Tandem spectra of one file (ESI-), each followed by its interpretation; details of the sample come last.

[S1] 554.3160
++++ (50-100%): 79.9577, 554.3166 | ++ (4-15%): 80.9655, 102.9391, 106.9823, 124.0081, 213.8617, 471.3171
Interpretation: Ion C29H48NO7S-, likely [M-H]- of C29H49NO7S; structure open. Likely class: Steroids and steroid derivatives. RT 4.5 min. Collision energy 53.
Annotated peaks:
- 80.9655 HO3S-
- 124.0081 C2H6NO3S-
- 554.3166 C29H48NO7S- precursor

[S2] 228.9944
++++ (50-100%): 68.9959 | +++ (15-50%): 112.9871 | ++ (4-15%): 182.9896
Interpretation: Ion formula probably C4H3F6O4-. RT 3.9 min. Collision energy 53.
Annotated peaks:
- 68.9959 CF3-
- 182.9896 C3HF6O2- (CH2O2 lost)

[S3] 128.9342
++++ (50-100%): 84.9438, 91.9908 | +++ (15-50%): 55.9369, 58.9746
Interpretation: Reads as inorganic or metal-containing ion. RT 3.9 min. Collision energy 53.

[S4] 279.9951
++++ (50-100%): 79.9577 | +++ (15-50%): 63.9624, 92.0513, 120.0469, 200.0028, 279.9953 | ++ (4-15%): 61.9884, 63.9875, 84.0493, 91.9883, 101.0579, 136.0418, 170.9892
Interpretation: Ion formula probably C8H10NO6S2-. RT 4.4 min. Collision energy 53.
Annotated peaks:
- 92.0513 C6H6N-
- 200.0028 C7H6NO4S- (CH4O2S lost)
- 279.9953 C8H10NO6S2- precursor

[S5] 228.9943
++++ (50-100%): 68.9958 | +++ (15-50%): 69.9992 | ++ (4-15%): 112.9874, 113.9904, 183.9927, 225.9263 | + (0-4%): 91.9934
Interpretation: The ion is C4H3F6O4-. Likely class: Organooxygen compounds. This scan alone may not settle the call. RT 3.8 min. Collision energy 53.
Annotated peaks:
- 68.9958 CF3-

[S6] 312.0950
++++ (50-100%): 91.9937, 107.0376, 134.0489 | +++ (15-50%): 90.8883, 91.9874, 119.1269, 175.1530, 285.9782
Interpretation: The ion is C11H14N5O6-. This scan alone may not settle the call. Some main peaks are unassigned, so the spectrum may be mixed. RT 4.3 min. Collision energy 53.

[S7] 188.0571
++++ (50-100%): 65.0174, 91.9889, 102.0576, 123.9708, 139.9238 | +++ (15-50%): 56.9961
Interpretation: Ion formula probably C7H10NO5-. This scan alone may not settle the call. Some main peaks are unassigned, so the spectrum may be mixed. RT 3.8 min. Collision energy 53.

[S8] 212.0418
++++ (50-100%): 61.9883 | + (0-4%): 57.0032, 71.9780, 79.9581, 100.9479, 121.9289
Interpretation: Candidate ion formulas, none certain: C6H14NO3S2-, score 0.15. RT 4.6 min. Collision energy 53.

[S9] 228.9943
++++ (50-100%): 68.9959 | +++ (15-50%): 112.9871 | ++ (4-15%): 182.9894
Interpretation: Ion formula probably C4H3F6O4-. RT 4.3 min. Collision energy 53.
Annotated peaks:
- 68.9959 CF3-
- 182.9894 C3HF6O2- (CH2O2 lost)

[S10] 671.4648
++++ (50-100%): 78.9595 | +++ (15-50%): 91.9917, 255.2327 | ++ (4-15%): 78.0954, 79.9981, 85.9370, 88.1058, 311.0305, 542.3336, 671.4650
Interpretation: A weak lead: PA 34:2, C37H69O8P, [M-H]-. This scan alone may not settle the call. RT 4.0 min. Collision energy 53.
Annotated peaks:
- 78.9595 O3P-
- 255.2327 C16H31O2-
- 671.4650 C37H68O8P- precursor

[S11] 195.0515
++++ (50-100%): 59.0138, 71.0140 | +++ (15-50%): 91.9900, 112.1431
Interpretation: Ion formula probably C6H11O7-. Another ion of the same compound would help confirm this. RT 3.8 min. Collision energy 53.
Annotated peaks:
- 59.0138 C2H3O2-
- 71.0140 C3H3O2-

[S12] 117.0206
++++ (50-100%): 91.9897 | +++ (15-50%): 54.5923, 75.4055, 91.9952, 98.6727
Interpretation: Ion formula probably C5HN4-. Another ion of the same compound would help confirm this. Some main peaks are unassigned, so the spectrum may be mixed. RT 4.5 min. Collision energy 53.

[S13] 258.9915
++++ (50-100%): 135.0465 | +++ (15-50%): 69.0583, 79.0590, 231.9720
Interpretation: The ion is C9H7O7S-. This scan alone may not settle the call. Some main peaks are unassigned, so the spectrum may be mixed. RT 4.0 min. Collision energy 53.

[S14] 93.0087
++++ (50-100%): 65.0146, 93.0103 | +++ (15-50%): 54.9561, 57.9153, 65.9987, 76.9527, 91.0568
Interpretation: Mass differences fit HCN to 65.9987, CO to 65.0146. RT 4.3 min. Collision energy 53.

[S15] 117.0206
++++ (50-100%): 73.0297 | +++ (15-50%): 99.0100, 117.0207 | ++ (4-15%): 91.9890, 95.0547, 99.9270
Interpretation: Ion formula probably C5HN4-. Another ion of the same compound would help confirm this. RT 4.6 min. Collision energy 53.

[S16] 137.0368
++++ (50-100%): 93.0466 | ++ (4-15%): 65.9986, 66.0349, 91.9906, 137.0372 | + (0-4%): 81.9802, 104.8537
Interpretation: Mass differences fit CO2 to 93.0466. Low-mass fragments fit 66.0349 C4H4N-. RT 4.4 min. Collision energy 53.

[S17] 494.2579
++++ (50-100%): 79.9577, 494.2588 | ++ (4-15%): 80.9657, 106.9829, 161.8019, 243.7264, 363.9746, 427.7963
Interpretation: Ion C26H40NO6S-, likely [M-H]- of C26H41NO6S; structure open. Likely class: Steroids and steroid derivatives. RT 4.3 min. Collision energy 53.
Candidates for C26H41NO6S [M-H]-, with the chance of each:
- CC(=CCC(=O)NCCS(=O)(=O)O)C1CCC2C3C(O)CC4CC(=O)CCC4(C)C3CCC12C: 0.06
- CC(CCC(=O)NCCS(=O)(=O)O)C1CCC2C3C=CC4CC(=O)CCC4(C)C3CC(O)C12C (in silico): 0.04
- none of these: 0.90
Annotated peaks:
- 80.9657 HO3S-
- 494.2588 C26H40NO6S- precursor

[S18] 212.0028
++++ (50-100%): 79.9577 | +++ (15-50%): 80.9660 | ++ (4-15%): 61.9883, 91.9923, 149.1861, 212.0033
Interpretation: Reads as inorganic or metal-containing ion. RT 4.3 min. Collision energy 53.

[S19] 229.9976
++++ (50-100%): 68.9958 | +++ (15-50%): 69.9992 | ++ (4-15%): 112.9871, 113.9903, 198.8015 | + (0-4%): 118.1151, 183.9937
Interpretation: Ion formula probably C4H3F6O4-. The selected precursor is its M+1 isotope peak. RT 4.6 min. Collision energy 53.

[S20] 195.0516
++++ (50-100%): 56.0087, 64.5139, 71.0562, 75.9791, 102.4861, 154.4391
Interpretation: Ion formula probably C6H11O7-. This scan alone may not settle the call. Some main peaks are unassigned, so the spectrum may be mixed. RT 4.2 min. Collision energy 53.

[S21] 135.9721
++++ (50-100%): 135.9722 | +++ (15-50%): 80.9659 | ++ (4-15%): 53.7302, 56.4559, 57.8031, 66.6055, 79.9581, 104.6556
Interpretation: Reads as inorganic or metal-containing ion. This scan alone may not settle the call. RT 4.1 min. Collision energy 53.

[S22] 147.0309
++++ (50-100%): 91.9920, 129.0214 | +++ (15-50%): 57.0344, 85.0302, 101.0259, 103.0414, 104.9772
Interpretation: Mass differences fit H2O to 129.0214, CO2 to 103.0414, CH2O2 to 101.0259. Low-mass fragments fit 57.0344 C3H5O-. RT 4.5 min. Collision energy 53.

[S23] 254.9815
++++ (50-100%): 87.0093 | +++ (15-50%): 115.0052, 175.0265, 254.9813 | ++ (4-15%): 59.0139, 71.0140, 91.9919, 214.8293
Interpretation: [M-H]- of C6H8O9S; a weak lead is Ascorbic Acid 2-Sulfate, O=S(=O)(O)Oc1c(O)oc(C(O)CO)c1O or something close to it. This scan alone may not settle the call. RT 4.3 min. Collision energy 53.
Candidates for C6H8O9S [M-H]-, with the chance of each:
- Ascorbic Acid 2-Sulfate, O=S(=O)(O)Oc1c(O)oc(C(O)CO)c1O: 0.37
- none of these: 0.63
Annotated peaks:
- 59.0139 C2H3O2-
- 71.0140 C3H3O2-
- 87.0093 C3H3O3-
- 254.9813 C6H7O9S- precursor

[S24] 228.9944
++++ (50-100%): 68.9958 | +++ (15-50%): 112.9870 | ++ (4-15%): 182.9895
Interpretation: Ion formula probably C4H3F6O4-. RT 4.7 min. Collision energy 53.
Annotated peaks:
- 68.9958 CF3-
- 182.9895 C3HF6O2- (CH2O2 lost)

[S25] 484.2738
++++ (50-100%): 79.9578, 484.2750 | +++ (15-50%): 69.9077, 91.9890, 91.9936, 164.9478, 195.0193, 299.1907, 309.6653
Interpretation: Ion formula probably C25H42NO6S-. This scan alone may not settle the call. RT 4.1 min. Collision energy 53.

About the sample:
Sample origin: Mus musculus
Instrument: Thermo Q Exactive Orbitrap
Material: duodenum intestinal content
Dose: 3 µg per mouse
Time: 4 h after injection
Treatment: intracerebroventricular leptin
Sample metadata: treatment group: Leptin; chromatography: HILIC; Merck SeQuant ZIC-HILIC (150 x 2.1 mm, 5 µm)
Data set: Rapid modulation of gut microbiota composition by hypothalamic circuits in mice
